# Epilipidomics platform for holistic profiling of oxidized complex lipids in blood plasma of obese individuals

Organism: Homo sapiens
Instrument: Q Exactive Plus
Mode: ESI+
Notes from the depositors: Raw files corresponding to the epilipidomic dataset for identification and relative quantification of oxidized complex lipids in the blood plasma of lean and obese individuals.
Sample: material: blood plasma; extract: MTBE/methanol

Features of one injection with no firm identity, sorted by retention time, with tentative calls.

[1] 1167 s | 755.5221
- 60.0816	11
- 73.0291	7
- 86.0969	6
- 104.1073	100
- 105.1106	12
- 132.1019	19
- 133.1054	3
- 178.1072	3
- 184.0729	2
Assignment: Fragments with one fitting formula: 104.1073 C5H14NO+, 86.0969 C5H12N+, 73.0291 C3H5O2+. Often a marker: 104.1073 (choline); isomers are possible.

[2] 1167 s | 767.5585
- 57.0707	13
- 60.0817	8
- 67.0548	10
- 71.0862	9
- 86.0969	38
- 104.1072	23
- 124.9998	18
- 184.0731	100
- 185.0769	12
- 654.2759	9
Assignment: Fragments with one fitting formula: 104.1072 C5H14NO+, 86.0969 C5H12N+, 71.0862 C5H11+, 67.0548 C5H7+. Often a marker: 104.1072 (choline); isomers are possible.

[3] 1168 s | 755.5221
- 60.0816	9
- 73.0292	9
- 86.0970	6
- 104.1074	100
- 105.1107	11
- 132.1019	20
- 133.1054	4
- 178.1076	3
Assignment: Fragments with one fitting formula: 104.1074 C5H14NO+, 86.0970 C5H12N+, 73.0292 C3H5O2+. Often a marker: 104.1074 (choline); isomers are possible.

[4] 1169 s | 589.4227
- 55.0551	73 C4H7+
- 57.0706	65 C4H9+
- 61.0116	47
- 81.0705	67 C6H9+
- 88.9881	46 C2HO4+
- 109.1018	100 C8H13+
- 151.8722	52
- 195.1368	48
Assignment: A weak lead: PA 29:0, C32H63O8P, [M+H-H2O]+. Confidence 0.63.

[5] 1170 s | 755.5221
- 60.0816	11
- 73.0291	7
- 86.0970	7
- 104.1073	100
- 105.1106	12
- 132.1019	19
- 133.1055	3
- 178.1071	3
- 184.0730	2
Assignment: Fragments with one fitting formula: 104.1073 C5H14NO+, 86.0970 C5H12N+, 73.0291 C3H5O2+. Often a marker: 104.1073 (choline); isomers are possible.

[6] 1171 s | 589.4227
- 69.0710	71 C5H9+
- 83.0860	100 C6H11+
- 85.9605	46
- 95.0857	71 C7H11+
- 107.8698	44
Assignment: Likely formula C32H63O8P ([M+H-H2O]+, ion C32H62O7P+). This scan alone may not settle the call. Confidence 0.76.

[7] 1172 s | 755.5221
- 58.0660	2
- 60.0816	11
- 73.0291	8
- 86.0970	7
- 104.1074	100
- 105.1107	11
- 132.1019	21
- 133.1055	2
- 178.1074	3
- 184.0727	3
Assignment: Fragments with one fitting formula: 104.1074 C5H14NO+, 86.0970 C5H12N+, 73.0291 C3H5O2+. Often a marker: 104.1074 (choline); isomers are possible.

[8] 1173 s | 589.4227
- 57.0709	74 C4H9+
- 67.0549	100 C5H7+
- 69.0706	96 C5H9+
- 71.0864	59 C5H11+
- 83.0861	80 C6H11+
- 97.1017	70 C7H13+
- 109.1015	88 C8H13+
- 178.0989	60 C11H14O2+•
- 250.2066	62
- 514.0751	59
Assignment: Likely formula C32H63O8P ([M+H-H2O]+, ion C32H62O7P+). This scan alone may not settle the call. Confidence 0.74.

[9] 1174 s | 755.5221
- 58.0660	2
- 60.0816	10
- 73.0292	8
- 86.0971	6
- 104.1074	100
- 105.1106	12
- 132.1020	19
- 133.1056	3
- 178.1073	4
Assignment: Fragments with one fitting formula: 132.1020 C6H14NO2+, 104.1074 C5H14NO+, 86.0971 C5H12N+, 73.0292 C3H5O2+. Often a marker: 104.1074 (choline); isomers are possible.

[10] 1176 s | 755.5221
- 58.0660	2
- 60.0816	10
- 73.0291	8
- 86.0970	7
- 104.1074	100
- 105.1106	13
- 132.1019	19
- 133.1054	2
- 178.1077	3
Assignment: Fragments with one fitting formula: 104.1074 C5H14NO+, 86.0970 C5H12N+, 73.0291 C3H5O2+. Often a marker: 104.1074 (choline); isomers are possible.

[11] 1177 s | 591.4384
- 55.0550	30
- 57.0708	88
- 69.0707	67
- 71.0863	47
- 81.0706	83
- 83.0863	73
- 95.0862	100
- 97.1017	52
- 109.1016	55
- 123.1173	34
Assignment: Fragments with one fitting formula: 123.1173 C9H15+, 109.1016 C8H13+, 97.1017 C7H13+, 95.0862 C7H11+, 83.0863 C6H11+, 81.0706 C6H9+.

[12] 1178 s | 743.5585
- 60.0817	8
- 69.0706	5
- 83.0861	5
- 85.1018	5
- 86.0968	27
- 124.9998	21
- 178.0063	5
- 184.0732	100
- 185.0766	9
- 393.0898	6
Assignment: Fragments with one fitting formula: 86.0968 C5H12N+, 83.0861 C6H11+, 69.0706 C5H9+.

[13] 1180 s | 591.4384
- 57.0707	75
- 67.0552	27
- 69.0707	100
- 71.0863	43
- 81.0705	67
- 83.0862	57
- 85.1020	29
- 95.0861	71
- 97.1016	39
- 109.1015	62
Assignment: Fragments with one fitting formula: 109.1015 C8H13+, 97.1016 C7H13+, 95.0861 C7H11+, 83.0862 C6H11+, 81.0705 C6H9+, 71.0863 C5H11+.

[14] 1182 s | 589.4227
- 57.0709	81 C4H9+
- 69.0707	75 C5H9+
- 81.0705	88 C6H9+
- 95.0861	100 C7H11+
- 135.9909	53
- 222.2408	55
- 240.9477	50
- 333.1263	50
Assignment: Likely formula C32H63O8P ([M+H-H2O]+, ion C32H62O7P+). This scan alone may not settle the call. Confidence 0.77.

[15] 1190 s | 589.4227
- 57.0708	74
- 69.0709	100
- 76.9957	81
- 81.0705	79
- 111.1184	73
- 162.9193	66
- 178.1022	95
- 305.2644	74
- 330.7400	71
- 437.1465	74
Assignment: Ion formula probably C32H62O7P+. This scan alone may not settle the call. Much of the strong signal is not assigned to this ion.

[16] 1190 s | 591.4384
- 55.0551	79 C4H7+
- 57.0707	78 C4H9+
- 61.9165	63
- 69.0706	70 C5H9+
- 71.0865	100 C5H11+
- 95.0863	73 C7H11+
- 97.1020	48 C7H13+
- 177.9649	55
- 294.6950	54
- 413.1955	68
Assignment: Ion formula probably C37H60NaO4+. This ion alone may not settle the call. Confidence 0.56.

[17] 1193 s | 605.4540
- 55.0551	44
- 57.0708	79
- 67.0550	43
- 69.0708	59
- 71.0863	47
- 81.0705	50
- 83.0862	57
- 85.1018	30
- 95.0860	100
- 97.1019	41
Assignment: Fragments with one fitting formula: 97.1019 C7H13+, 95.0860 C7H11+, 85.1018 C6H13+, 83.0862 C6H11+, 81.0705 C6H9+, 67.0550 C5H7+.

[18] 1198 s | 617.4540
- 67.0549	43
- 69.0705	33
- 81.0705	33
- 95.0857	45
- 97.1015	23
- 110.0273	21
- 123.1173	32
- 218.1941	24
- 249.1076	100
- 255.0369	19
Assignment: Fragments with one fitting formula: 123.1173 C9H15+, 97.1015 C7H13+, 95.0857 C7H11+, 81.0705 C6H9+, 69.0705 C5H9+, 67.0549 C5H7+.

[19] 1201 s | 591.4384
- 57.0707	55 C4H9+
- 67.0552	50 C5H7+
- 69.0707	100 C5H9+
- 71.0865	98 C5H11+
- 81.0704	51 C6H9+
- 83.0860	75 C6H11+
- 95.0864	81 C7H11+
- 200.9908	40
- 374.3855	48
- 399.3098	42
Assignment: Ion formula probably C37H60NaO4+. This ion alone may not settle the call. Confidence 0.55.

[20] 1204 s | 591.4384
- 57.0709	68 C4H9+
- 69.0706	100 C5H9+
- 71.0864	59 C5H11+
- 81.0706	46 C6H9+
- 83.0863	63 C6H11+
- 95.0860	61 C7H11+
- 97.1015	54 C7H13+
- 109.1015	59 C8H13+
- 128.9839	35
- 421.1581	42
Assignment: Ion formula probably C37H60NaO4+. This ion alone may not settle the call. Confidence 0.53.

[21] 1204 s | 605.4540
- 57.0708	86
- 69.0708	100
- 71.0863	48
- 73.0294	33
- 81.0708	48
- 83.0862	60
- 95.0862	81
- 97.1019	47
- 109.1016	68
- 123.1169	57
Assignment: Fragments with one fitting formula: 123.1169 C9H15+, 109.1016 C8H13+, 97.1019 C7H13+, 95.0862 C7H11+, 83.0862 C6H11+, 71.0863 C5H11+.

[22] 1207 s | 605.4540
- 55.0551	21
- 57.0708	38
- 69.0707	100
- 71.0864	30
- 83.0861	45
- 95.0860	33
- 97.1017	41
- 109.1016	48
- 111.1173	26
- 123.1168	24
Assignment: Fragments with one fitting formula: 111.1173 C8H15+, 109.1016 C8H13+, 97.1017 C7H13+, 95.0860 C7H11+, 83.0861 C6H11+.

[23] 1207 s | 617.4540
- 67.0550	47 C5H7+
- 69.0706	65 C5H9+
- 70.9690	46
- 81.0704	100 C6H9+
- 83.0864	66 C6H11+
- 95.0862	55 C7H11+
- 109.1014	55 C8H13+
- 123.1169	93 C9H15+
- 195.1022	55 C11H15O3+
- 314.1242	57
Assignment: A weak lead: PA 31:0, C34H67O8P, [M+H-H2O]+. Confidence 0.63.

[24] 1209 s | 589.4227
- 55.0552	44 C4H7+
- 57.0707	91 C4H9+
- 69.0706	100 C5H9+
- 74.0573	48
- 81.0706	65 C6H9+
- 95.0861	73 C7H11+
- 97.1016	69 C7H13+
- 109.1017	73 C8H13+
- 388.0476	40
- 536.6042	42
Assignment: A weak lead: PA 29:0, C32H63O8P, [M+H-H2O]+. This scan alone may not settle the call. Confidence 0.66.

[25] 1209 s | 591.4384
- 57.0706	35 C4H9+
- 69.0706	100 C5H9+
- 71.0864	34 C5H11+
- 83.0862	35 C6H11+
- 89.0605	29
- 95.0859	53 C7H11+
- 442.3852	26
- 473.9374	27
Assignment: Ion formula probably C37H60NaO4+. This ion alone may not settle the call. Confidence 0.53.

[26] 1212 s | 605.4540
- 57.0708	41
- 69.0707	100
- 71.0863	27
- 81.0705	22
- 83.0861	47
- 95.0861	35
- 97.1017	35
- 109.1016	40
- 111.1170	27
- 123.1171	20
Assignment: Fragments with one fitting formula: 123.1171 C9H15+, 111.1170 C8H15+, 109.1016 C8H13+, 97.1017 C7H13+, 95.0861 C7H11+, 83.0861 C6H11+, 81.0705 C6H9+.

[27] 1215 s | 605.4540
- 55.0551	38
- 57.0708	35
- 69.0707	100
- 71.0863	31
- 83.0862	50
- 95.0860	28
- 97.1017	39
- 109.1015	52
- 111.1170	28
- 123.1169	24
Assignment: Fragments with one fitting formula: 123.1169 C9H15+, 111.1170 C8H15+, 109.1015 C8H13+, 97.1017 C7H13+, 95.0860 C7H11+, 83.0862 C6H11+, 71.0863 C5H11+.

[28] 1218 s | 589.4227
- 52.0250	39
- 71.0864	62 C5H11+
- 95.0861	100 C7H11+
- 109.1011	73 C8H13+
Assignment: Likely CCCCCCCCCCCCCC(=O)OCC(COP(=O)(O)OC)OC(=O)CCCCCCCCCCCCC or a close isomer (C32H63O8P, [M+H-H2O]+). Confidence 0.82.

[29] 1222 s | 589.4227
- 57.0708	100 C4H9+
- 69.0706	92 C5H9+
- 97.1014	58 C7H13+
- 109.1019	53 C8H13+
Assignment: Likely CCCCCCCCCCCCCC(=O)OCC(COP(=O)(O)OC)OC(=O)CCCCCCCCCCCCC or a close isomer (C32H63O8P, [M+H-H2O]+). This scan alone may not settle the call. Confidence 0.77.
Ranked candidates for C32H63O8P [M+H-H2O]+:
- 20% CCCCCCCCCCCCCC(=O)OCC(COP(=O)(O)OC)OC(=O)CCCCCCCCCCCCC
- 80% none of these

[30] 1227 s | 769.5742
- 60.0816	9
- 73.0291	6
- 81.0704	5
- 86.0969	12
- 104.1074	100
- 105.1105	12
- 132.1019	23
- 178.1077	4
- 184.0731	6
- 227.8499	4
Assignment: Fragments with one fitting formula: 104.1074 C5H14NO+, 86.0969 C5H12N+, 73.0291 C3H5O2+. Often a marker: 104.1074 (choline); isomers are possible.

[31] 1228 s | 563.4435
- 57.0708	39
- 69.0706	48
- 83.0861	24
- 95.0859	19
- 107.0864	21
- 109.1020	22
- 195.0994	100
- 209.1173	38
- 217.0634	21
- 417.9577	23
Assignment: Fragments with one fitting formula: 109.1020 C8H13+, 95.0859 C7H11+, 83.0861 C6H11+, 69.0706 C5H9+.

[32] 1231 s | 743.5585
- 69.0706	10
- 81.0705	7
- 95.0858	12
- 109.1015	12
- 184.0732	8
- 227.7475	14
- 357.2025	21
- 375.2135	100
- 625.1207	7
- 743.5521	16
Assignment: Fragments with one fitting formula: 109.1015 C8H13+, 95.0858 C7H11+, 81.0705 C6H9+.

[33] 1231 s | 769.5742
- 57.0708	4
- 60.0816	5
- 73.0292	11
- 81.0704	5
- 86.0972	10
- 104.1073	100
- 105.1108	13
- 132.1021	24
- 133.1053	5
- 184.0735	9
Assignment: Fragments with one fitting formula: 132.1021 C6H14NO2+, 104.1073 C5H14NO+, 86.0972 C5H12N+. Often a marker: 104.1073 (choline); isomers are possible.

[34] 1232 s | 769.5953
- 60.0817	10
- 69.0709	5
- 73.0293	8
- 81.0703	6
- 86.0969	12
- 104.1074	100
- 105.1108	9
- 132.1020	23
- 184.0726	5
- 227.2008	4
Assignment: Fragments with one fitting formula: 132.1020 C6H14NO2+, 104.1074 C5H14NO+, 86.0969 C5H12N+, 81.0703 C6H9+. Often a marker: 104.1074 (choline); isomers are possible.
